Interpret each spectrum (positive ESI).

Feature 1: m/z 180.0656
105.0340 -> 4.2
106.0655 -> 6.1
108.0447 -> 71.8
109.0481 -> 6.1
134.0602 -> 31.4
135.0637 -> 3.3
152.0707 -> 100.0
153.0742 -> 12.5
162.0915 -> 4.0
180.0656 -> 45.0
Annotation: Ion C9H10NO3+, likely [M+H]+ of C9H9NO3; structure open. Retention 169 s.
Peak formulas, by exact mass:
105.0340 C7H5O+ (C2H5NO2 lost)
106.0655 C7H8N+ (C2H2O3 lost)
108.0447 C6H6NO+ (C3H4O2 lost)
134.0602 C8H8NO+ (CH2O2 lost)
152.0707 C8H10NO2+ (CO lost)
180.0656 C9H10NO3+ (precursor)

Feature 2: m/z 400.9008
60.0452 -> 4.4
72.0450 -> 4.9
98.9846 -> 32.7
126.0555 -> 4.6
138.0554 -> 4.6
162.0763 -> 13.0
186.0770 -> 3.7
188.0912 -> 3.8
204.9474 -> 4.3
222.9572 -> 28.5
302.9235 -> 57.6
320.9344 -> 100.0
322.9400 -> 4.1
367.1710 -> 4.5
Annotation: Likely inorganic or metal-containing ion. Retention 169 s.

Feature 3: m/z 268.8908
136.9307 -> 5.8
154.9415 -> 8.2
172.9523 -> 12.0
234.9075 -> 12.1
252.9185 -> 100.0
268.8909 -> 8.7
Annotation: Likely inorganic or metal-containing ion. Retention 169 s.

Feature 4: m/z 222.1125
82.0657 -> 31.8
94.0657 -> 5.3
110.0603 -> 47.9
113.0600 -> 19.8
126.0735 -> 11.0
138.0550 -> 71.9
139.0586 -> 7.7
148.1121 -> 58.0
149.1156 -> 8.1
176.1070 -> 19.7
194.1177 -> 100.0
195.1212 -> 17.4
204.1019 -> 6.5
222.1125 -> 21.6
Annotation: Ion C12H16NO3+, likely [M+H]+ of C12H15NO3; structure open. Retention 170 s.
Peak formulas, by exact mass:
82.0657 C5H8N+
94.0657 C6H8N+
110.0603 C6H8NO+
113.0600 C6H9O2+
138.0550 C7H8NO2+ (C5H8O lost)
148.1121 C10H14N+ (C2H2O3 lost)
176.1070 C11H14NO+ (CH2O2 lost)
194.1177 C11H16NO2+ (CO lost)
204.1019 C12H14NO2+ (H2O lost)
222.1125 C12H16NO3+ (precursor)

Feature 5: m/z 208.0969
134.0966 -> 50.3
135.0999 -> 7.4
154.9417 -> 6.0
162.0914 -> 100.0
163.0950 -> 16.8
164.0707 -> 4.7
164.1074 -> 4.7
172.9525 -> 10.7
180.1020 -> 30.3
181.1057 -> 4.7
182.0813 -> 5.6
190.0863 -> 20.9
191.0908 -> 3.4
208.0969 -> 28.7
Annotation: Ion C11H14NO3+, likely [M+H]+ of C11H13NO3; structure open. Retention 170 s.
Peak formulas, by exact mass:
134.0966 C9H12N+ (C2H2O3 lost)
162.0914 C10H12NO+ (CH2O2 lost)
164.0707 C9H10NO2+ (C2H4O lost)
164.1074 C10H14NO+ (CO2 lost)
180.1020 C10H14NO2+ (CO lost)
182.0813 C9H12NO3+ (C2H2 lost)
190.0863 C11H12NO2+ (H2O lost)
208.0969 C11H14NO3+ (precursor)

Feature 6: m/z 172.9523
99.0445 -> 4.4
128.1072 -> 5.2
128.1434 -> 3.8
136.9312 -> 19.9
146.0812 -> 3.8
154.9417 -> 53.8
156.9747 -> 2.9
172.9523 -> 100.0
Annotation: Precursor loses H2O to 154.9417, 2 H2O to 136.9312. Retention 170 s.

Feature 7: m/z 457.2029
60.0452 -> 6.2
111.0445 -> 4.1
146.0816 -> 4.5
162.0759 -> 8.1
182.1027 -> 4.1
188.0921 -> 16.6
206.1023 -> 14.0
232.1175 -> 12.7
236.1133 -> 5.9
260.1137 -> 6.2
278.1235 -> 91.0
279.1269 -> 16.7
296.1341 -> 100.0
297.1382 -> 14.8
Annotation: Ranked ion formulas (unconfirmed): C21H33N2O7S+ (score 0.09, explains 94%). Retention 170 s.

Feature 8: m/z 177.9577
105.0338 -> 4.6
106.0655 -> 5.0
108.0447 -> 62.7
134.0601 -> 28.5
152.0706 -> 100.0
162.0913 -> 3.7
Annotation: Not annotated. Retention 170 s.

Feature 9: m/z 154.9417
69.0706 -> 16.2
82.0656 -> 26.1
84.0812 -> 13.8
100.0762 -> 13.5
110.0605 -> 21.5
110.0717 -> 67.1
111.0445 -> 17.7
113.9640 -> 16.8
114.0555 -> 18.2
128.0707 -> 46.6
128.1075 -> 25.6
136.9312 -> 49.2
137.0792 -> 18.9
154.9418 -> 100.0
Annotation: Precursor loses H2O to 136.9312. Retention 171 s.

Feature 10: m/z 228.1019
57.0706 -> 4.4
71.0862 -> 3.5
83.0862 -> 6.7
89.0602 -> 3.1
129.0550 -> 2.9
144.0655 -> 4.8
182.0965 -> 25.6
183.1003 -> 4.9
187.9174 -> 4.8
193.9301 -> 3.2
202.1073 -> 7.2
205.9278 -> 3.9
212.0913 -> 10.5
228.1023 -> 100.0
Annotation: Ion C14H14NO2+, likely [M+H]+ of C14H13NO2; structure open. Retention 171 s.

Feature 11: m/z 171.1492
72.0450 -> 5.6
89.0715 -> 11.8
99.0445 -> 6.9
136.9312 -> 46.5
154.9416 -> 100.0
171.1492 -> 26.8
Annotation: Low-mass fragments fit 89.0715 C3H9N2O+, 72.0450 C3H6NO+. Retention 171 s.

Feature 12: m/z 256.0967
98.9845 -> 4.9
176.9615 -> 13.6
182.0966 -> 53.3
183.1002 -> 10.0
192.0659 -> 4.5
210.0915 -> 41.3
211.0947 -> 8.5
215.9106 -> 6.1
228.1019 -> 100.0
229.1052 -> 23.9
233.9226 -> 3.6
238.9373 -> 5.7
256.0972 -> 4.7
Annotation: Best ion formula, uncertain: C15H14NO3+. Retention 171 s.
Peak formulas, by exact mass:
182.0966 C13H12N+ (C2H2O3 lost)
192.0659 C10H10NO3+ (C5H4 lost)
210.0915 C14H12NO+ (CH2O2 lost)
228.1019 C14H14NO2+ (CO lost)
256.0972 C15H14NO3+ (precursor)

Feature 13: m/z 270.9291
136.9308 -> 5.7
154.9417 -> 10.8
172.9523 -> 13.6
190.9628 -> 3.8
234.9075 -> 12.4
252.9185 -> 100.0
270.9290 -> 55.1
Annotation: Likely inorganic or metal-containing ion. Retention 171 s.

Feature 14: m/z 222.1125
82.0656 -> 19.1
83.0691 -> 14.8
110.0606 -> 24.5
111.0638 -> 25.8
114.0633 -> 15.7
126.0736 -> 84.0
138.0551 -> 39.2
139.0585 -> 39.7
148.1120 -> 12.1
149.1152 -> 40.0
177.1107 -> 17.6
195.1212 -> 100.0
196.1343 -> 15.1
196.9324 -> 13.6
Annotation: Low-mass fragments fit 148.1120 C10H14N+, 138.0551 C7H8NO2+, 110.0606 C6H8NO+, 82.0656 C5H8N+. Retention 172 s.

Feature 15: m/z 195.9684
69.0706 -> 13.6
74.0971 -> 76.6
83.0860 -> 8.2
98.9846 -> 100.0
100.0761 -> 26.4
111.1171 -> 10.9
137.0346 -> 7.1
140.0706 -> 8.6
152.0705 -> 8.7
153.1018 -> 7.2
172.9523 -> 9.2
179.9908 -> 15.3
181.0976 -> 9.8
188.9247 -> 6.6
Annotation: Not annotated. Retention 172 s.

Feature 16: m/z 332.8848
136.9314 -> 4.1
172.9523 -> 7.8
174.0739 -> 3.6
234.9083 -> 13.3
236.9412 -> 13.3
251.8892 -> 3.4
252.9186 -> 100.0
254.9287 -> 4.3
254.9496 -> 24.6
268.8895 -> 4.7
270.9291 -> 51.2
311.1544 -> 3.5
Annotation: Likely inorganic or metal-containing ion. Retention 173 s.

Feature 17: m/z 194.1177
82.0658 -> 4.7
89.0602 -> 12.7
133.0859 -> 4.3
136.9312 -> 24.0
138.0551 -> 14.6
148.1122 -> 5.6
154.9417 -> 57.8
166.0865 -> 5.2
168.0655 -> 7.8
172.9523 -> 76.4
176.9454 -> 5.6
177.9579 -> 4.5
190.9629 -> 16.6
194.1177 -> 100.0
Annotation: Ion C11H16NO2+, likely [M+H]+ of C11H15NO2; structure open. Some main peaks are unassigned, so the spectrum may be mixed. Retention 173 s.

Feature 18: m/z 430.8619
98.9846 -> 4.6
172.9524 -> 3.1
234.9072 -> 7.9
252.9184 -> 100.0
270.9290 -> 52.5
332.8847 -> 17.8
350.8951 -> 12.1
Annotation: Likely inorganic or metal-containing ion. Retention 174 s.

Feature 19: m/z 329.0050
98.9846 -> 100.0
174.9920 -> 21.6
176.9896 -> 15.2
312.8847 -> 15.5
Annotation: Tentatively sultiame, NS(=O)(=O)c1ccc(N2CCCCS2(=O)=O)cc1 (C10H14N2O4S2, [M+K]+). A better scan would help confirm this. Retention 174 s.
Peak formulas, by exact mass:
98.9846 C2H4KO2+
176.9896 C6H6KN2S+
Ranked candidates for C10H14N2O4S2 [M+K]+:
sultiame, NS(=O)(=O)c1ccc(N2CCCCS2(=O)=O)cc1, p=0.54
something else, p=0.46

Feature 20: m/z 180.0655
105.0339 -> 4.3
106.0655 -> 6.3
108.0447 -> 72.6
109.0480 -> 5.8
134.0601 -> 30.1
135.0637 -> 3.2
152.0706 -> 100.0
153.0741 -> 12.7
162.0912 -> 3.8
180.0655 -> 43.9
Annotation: Ion C9H10NO3+, likely [M+H]+ of C9H9NO3; structure open. Retention 174 s.
Peak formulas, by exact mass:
105.0339 C7H5O+ (C2H5NO2 lost)
106.0655 C7H8N+ (C2H2O3 lost)
108.0447 C6H6NO+ (C3H4O2 lost)
134.0601 C8H8NO+ (CH2O2 lost)
152.0706 C8H10NO2+ (CO lost)
180.0655 C9H10NO3+ (precursor)

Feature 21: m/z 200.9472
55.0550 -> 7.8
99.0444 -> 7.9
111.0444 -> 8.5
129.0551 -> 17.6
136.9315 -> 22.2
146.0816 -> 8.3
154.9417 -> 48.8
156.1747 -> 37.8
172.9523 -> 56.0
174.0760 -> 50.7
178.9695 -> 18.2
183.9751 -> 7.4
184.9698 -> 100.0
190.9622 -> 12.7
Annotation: No annotation. Retention 174 s.

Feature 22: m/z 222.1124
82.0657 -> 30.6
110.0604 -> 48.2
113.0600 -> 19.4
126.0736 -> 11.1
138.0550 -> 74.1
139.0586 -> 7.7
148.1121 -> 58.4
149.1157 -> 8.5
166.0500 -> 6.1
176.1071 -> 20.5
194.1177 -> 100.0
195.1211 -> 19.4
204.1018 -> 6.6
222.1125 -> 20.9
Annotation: Ion C12H16NO3+, likely [M+H]+ of C12H15NO3; structure open. Retention 175 s.
Peak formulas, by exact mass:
82.0657 C5H8N+
110.0604 C6H8NO+
113.0600 C6H9O2+
138.0550 C7H8NO2+ (C5H8O lost)
148.1121 C10H14N+ (C2H2O3 lost)
166.0500 C8H8NO3+ (C4H8 lost)
176.1071 C11H14NO+ (CH2O2 lost)
194.1177 C11H16NO2+ (CO lost)
204.1018 C12H14NO2+ (H2O lost)
222.1125 C12H16NO3+ (precursor)

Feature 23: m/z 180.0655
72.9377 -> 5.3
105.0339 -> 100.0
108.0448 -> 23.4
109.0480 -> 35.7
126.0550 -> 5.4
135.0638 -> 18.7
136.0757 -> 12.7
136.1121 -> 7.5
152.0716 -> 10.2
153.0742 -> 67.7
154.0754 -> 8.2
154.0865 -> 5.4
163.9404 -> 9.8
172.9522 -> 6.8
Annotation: Precursor loses CO2 to 136.0757. Low-mass fragments fit 136.0757 C8H10NO+, 126.0550 C6H8NO2+, 108.0448 C6H6NO+. Retention 175 s.

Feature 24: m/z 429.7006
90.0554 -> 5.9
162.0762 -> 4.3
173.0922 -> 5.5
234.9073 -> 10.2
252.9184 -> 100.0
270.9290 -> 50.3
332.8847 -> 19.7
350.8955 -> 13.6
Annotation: Likely inorganic or metal-containing ion. Retention 175 s.

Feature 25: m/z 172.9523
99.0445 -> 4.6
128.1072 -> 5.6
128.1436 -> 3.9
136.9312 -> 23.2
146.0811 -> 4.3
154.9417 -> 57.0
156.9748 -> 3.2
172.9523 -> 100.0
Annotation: Precursor loses H2O to 154.9417, 2 H2O to 136.9312. Retention 175 s.

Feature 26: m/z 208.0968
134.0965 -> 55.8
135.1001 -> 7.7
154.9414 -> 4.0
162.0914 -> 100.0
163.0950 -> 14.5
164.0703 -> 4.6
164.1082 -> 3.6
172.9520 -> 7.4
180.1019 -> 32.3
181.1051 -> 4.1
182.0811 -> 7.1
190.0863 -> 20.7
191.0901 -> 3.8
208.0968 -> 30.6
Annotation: Ion C11H14NO3+, likely [M+H]+ of C11H13NO3; structure open. Retention 175 s.
Peak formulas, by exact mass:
134.0965 C9H12N+ (C2H2O3 lost)
162.0914 C10H12NO+ (CH2O2 lost)
164.0703 C9H10NO2+ (C2H4O lost)
180.1019 C10H14NO2+ (CO lost)
182.0811 C9H12NO3+ (C2H2 lost)
190.0863 C11H12NO2+ (H2O lost)
208.0968 C11H14NO3+ (precursor)

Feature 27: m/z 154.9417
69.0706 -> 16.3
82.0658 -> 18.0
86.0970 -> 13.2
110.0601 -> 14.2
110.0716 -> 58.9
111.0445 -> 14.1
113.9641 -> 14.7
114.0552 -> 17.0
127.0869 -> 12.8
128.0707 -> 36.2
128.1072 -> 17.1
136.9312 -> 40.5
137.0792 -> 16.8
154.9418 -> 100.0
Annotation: Precursor loses H2O to 136.9312. Retention 176 s.

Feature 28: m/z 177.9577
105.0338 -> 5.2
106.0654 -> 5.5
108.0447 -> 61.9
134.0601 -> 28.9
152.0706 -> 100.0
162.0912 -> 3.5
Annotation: No confident match or formula. Retention 176 s.

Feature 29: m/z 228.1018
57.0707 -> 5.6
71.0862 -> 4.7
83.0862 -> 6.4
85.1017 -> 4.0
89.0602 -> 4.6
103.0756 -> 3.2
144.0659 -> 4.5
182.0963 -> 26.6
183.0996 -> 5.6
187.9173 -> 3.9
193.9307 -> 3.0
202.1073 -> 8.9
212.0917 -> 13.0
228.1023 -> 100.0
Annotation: Ion C14H14NO2+, likely [M+H]+ of C14H13NO2; structure open. Retention 177 s.

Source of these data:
Species: Clostridium difficile
MS platform: UHPLC dionex 3000- qExactive Focus
Time: 6 h exponential growth
Material: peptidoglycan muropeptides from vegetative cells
Strain: 630Δerm
Medium: sporulation medium
Data set: 2020 LCMS CdifficilePGs deacetylation
Keywords: N-deacetylase, Lysozyme, peptidoglycan
MassIVE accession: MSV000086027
